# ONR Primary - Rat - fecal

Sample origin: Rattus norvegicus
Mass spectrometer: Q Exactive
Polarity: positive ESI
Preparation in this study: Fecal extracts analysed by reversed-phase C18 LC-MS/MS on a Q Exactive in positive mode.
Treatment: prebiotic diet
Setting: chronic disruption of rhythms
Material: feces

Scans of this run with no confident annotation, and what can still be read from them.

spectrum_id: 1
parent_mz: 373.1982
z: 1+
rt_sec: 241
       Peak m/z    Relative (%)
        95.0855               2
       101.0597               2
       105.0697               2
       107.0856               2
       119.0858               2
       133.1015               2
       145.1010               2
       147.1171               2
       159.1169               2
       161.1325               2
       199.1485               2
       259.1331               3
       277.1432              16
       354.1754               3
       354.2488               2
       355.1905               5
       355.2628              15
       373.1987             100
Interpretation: Likely formula C20H30O5 ([M+Na]+, ion C20H30NaO5+). (p = 0.78).
Fragment ions: 95.0855 C7H11+ | 101.0597 C5H9O2+ | 105.0697 C8H9+ | 107.0856 C8H11+ | 119.0858 C9H11+ | 133.1015 C10H13+ | 145.1010 C11H13+ | 147.1171 C11H15+ | 159.1169 C12H15+ | 161.1325 C12H17+ | 199.1485 C15H19+ | 259.1331 C16H19O3+ | 277.1432 C16H21O4+ | 373.1987 C20H30NaO5+ precursor

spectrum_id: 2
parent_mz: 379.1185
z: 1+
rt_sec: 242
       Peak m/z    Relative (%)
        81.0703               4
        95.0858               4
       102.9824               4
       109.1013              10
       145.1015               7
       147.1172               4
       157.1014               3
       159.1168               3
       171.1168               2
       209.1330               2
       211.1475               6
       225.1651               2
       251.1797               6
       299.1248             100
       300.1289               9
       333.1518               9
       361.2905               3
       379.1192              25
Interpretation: Fragments with one fitting formula: 145.1015 C11H13+, 109.1013 C8H13+.

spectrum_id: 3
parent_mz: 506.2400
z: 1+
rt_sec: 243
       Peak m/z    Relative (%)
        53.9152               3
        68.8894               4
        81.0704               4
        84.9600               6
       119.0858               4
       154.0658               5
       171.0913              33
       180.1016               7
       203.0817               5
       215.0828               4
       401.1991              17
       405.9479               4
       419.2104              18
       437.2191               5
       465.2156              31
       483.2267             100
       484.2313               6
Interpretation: Fragments with one fitting formula: 171.0913 C11H11N2+, 154.0658 C11H8N+.

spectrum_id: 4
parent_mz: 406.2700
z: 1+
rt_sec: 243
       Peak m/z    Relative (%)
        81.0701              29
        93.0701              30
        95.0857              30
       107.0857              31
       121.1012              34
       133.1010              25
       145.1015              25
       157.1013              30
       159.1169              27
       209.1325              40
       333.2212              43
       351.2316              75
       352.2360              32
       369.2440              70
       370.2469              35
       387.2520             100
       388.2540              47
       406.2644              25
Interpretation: Fragments with one fitting formula: 159.1169 C12H15+, 157.1013 C12H13+, 145.1015 C11H13+, 133.1010 C10H13+, 121.1012 C9H13+, 107.0857 C8H11+, 95.0857 C7H11+, 93.0701 C7H9+, 81.0701 C6H9+.

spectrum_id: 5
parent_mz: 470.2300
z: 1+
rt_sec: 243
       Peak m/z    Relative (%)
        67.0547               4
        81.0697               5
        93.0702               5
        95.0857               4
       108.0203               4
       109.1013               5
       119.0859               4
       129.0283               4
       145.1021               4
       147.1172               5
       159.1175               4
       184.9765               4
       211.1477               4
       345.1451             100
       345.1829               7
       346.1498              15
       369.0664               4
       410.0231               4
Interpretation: Fragments with one fitting formula: 109.1013 C8H13+, 93.0702 C7H9+.

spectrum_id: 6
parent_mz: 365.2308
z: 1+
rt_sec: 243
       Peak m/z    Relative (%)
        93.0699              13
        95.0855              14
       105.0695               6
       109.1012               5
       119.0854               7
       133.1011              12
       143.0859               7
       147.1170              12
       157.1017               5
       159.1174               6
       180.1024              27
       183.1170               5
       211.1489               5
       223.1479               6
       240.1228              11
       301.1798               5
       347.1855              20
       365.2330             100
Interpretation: Likely formula C21H32O5 ([M+H]+, ion C21H33O5+). (p = 0.70).
Fragment ions: 93.0699 C7H9+ | 95.0855 C7H11+ | 105.0695 C8H9+ | 109.1012 C8H13+ | 119.0854 C9H11+ | 133.1011 C10H13+ | 143.0859 C11H11+ | 147.1170 C11H15+ | 157.1017 C12H13+ | 159.1174 C12H15+ | 183.1170 C14H15+ | 301.1798 C19H25O3+ | 365.2330 C21H33O5+ precursor
Chance of each structure for C21H32O5 [M+H]+: Tetrahydrocortisone, CC12CCC(O)CC1CCC1C2C(=O)CC2(C)C1CCC2(O)C(=O)CO: 0.16 | 3a,11b,21-Trihydroxy-20-oxo-5b-pregnan-18-al, CC12CCC(O)CC1CCC1C2C(O)CC2(C=O)C(C(=O)CO)CCC12: 0.05 | Tetrahydroaldosterone, CC12CCC(O)CC1CCC1C2C2CC3(C(O)O2)C(C(=O)CO)CCC13: 0.04 | something else: 0.75

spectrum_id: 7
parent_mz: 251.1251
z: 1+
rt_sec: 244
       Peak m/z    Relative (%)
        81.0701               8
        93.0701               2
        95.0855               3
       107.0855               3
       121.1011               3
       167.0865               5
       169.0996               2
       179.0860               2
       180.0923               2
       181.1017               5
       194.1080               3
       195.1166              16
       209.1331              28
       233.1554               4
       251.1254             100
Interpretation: Tentative composition C12H20NaO4+.

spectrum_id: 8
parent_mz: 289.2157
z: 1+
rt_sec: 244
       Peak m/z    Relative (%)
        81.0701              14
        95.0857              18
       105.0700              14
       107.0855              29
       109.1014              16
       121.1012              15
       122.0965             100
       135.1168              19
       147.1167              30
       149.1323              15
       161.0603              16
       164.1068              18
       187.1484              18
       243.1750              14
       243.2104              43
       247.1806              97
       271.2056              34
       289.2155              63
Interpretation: The ion is C19H29O2+. This scan alone may not settle the call. (p = 0.94).
Fragment ions: 81.0701 C6H9+ | 95.0857 C7H11+ | 105.0700 C8H9+ | 107.0855 C8H11+ | 109.1014 C8H13+ | 121.1012 C9H13+ | 135.1168 C10H15+ | 147.1167 C11H15+ | 149.1323 C11H17+ | 161.0603 C10H9O2+ | 187.1484 C14H19+ | 243.1750 C17H23O+ | 243.2104 C18H27+ | 271.2056 C19H27O+ | 289.2155 C19H29O2+ precursor
